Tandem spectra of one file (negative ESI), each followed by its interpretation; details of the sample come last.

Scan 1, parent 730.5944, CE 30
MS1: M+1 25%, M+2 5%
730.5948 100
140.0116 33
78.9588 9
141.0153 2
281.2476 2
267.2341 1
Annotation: Likely the lipid PE-Cer 39:1;O2 (C41H83N2O6P, [M-H]-). What was isolated is the M+1 isotope of that ion. (p = 0.89). tR 973 s.

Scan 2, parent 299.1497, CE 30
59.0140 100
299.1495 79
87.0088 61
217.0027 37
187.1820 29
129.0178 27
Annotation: Ion formula probably C15H23O6-. (p = 0.64) The spectrum may be mixed. tR 975 s.
Peak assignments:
59.0140 C2H3O2-
87.0088 C3H3O3-
299.1495 precursor

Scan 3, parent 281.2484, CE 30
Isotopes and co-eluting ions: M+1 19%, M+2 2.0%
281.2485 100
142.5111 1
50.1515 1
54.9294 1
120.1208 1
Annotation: Ion formula probably C18H33O2-. This scan alone may not settle the call. tR 977 s.

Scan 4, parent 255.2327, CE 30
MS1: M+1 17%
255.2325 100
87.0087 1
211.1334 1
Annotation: Ion formula probably C16H31O2-. This scan alone may not settle the call. tR 973 s.

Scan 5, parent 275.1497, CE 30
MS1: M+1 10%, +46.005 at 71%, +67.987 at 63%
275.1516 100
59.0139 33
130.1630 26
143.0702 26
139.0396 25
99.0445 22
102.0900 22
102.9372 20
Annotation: Ion formula probably C13H23O6-. tR 975 s.

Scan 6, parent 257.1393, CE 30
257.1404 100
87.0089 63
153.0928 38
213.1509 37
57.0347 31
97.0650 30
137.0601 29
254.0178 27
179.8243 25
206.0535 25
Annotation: Ion formula probably C13H21O5-. (p = 0.77) The spectrum may be mixed. tR 972 s.
Possible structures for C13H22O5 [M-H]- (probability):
CC(C)OCC(O)CC1(C(=O)O)CCCCC1=O (6%)
CC(C(=O)O)C1CCC2(C)OC1C(O)C(C)(C)O2 (in silico) (3%)
none of these (91%)
Peak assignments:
57.0347 C3H5O-
87.0089 C3H3O3-
97.0650 C6H9O-
137.0601 C8H9O2-
153.0928 C9H13O2-
257.1404 precursor

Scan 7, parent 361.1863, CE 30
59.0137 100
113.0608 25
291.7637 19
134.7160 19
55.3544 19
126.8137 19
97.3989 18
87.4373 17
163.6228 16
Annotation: Ion formula C17H29O8-; adduct and structure open. Some main peaks are unassigned, so the spectrum may be mixed. The spectrum may be mixed. tR 976 s.

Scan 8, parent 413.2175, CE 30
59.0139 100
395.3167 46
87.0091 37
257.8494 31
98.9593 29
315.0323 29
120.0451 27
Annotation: Ion formula probably C21H33O8-. Some main peaks are unassigned, so the spectrum may be mixed. The spectrum may be mixed. tR 976 s.

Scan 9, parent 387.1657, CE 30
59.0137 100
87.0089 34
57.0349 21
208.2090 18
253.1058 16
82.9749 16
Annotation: Ion formula probably C18H27O9-. (p = 0.64) The spectrum may be mixed. tR 976 s.
Peak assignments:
57.0349 C3H5O-
59.0137 C2H3O2-
87.0089 C3H3O3-

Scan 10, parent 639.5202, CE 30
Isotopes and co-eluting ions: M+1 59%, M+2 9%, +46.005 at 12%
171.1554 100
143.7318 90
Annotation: Ion formula probably C38H71O7-. This scan alone may not settle the call. Some main peaks are unassigned, so the spectrum may be mixed. tR 972 s.

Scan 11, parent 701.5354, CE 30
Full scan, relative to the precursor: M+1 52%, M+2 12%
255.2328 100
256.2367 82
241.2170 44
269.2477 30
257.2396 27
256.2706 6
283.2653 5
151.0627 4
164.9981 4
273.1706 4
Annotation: Ion formula probably C43H73O7-. This scan alone may not settle the call. (p = 0.71). tR 976 s.
Peak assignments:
241.2170 C15H29O2-
255.2328 C16H31O2-
269.2477 C17H33O2-

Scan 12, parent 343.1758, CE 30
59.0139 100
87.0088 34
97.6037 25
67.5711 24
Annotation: Ion formula C17H27O7-; adduct and structure open. (p = 0.99) The spectrum may be mixed. tR 976 s.
Peak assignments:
59.0139 C2H3O2-
87.0088 C3H3O3-

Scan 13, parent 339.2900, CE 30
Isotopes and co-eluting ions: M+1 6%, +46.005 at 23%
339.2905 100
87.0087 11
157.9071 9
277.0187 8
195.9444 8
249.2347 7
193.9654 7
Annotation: Ion formula probably C21H39O3-. This scan alone may not settle the call. tR 973 s.

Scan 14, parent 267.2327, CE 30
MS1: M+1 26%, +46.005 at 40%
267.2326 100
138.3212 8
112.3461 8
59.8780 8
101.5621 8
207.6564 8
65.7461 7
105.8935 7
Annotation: Ion formula C17H31O2-; adduct and structure open. Possibly formed in the source. tR 975 s.

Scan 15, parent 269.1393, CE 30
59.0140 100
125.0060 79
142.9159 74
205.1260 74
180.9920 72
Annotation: Ion formula probably C14H21O5-. The spectrum may be mixed. tR 974 s.

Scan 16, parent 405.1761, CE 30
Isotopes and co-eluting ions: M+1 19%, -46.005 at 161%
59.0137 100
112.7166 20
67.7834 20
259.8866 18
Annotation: Ion formula probably C18H29O10-. This scan alone may not settle the call. (p = 0.88). tR 973 s.
Peak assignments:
59.0137 C2H3O2-

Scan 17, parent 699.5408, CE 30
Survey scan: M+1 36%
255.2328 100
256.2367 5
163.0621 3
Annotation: Ion formula probably C40H75O9-. This scan alone may not settle the call. (p = 0.71). tR 974 s.
Peak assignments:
255.2328 C16H31O2-

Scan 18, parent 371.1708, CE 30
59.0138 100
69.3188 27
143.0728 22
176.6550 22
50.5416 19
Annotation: Ion formula probably C18H27O8-. This scan alone may not settle the call. (p = 0.88) The spectrum may be mixed. tR 973 s.
Peak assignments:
59.0138 C2H3O2-

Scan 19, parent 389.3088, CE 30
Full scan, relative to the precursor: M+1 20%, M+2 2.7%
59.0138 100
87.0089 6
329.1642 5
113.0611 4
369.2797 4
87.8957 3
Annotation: Formula candidates: C22H45O3S- 0.66. If right, neutral C22H46O3S, [M-H]-. Assuming C22H45O3S-: fragments: 113.0611 C6H9O2-, 87.0089 C3H3O3-, 59.0138 C2H3O2-. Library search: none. tR 977 s.

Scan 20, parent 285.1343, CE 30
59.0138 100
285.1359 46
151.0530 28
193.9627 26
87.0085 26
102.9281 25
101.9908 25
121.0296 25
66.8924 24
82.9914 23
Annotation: Ion formula C14H21O6-; adduct and structure open. This scan alone may not settle the call. The spectrum may be mixed. tR 975 s.

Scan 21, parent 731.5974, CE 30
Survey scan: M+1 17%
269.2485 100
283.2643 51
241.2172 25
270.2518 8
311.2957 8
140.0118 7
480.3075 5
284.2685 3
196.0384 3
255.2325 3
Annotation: Likely the lipid PE-Cer 39:1;O2 (C41H83N2O6P, [M-H]-). What was isolated is the M+2 isotope of that ion. (p = 0.72). tR 975 s.

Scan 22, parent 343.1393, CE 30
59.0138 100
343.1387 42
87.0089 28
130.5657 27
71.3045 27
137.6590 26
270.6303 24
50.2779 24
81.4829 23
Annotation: Ion formula C16H23O8-; adduct and structure open. The spectrum may be mixed. tR 974 s.

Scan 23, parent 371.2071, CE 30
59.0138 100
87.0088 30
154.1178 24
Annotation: Ion formula C19H31O7-; adduct and structure open. (p = 0.92) The spectrum may be mixed. tR 976 s.
Peak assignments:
59.0138 C2H3O2-
87.0088 C3H3O3-

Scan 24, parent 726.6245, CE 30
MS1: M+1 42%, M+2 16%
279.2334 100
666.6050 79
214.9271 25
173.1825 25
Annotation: Likely the lipid Cer 41:1;O4 (C41H81NO5, [M+CH3COO]-). (p = 0.72). tR 976 s.
Peak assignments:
279.2334 C18H31O2-
666.6050 C41H80NO5-

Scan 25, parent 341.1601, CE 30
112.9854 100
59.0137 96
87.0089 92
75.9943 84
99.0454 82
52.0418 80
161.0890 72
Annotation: Ion formula probably C17H25O7-. This scan alone may not settle the call. The spectrum may be mixed. tR 976 s.

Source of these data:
Organism or sample type: Caenorhabditis elegans
Instrument: Thermo Orbitrap ID-X Tribrid
Time: day 1 adult
Medium: NGM plates with OP50, 51 mM NaCl
Method: negative mode lipidomics, C18
Genotype: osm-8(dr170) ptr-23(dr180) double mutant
Material: whole worms (day 1 adults)
This injection: sample source: C.Elegans tissue
Data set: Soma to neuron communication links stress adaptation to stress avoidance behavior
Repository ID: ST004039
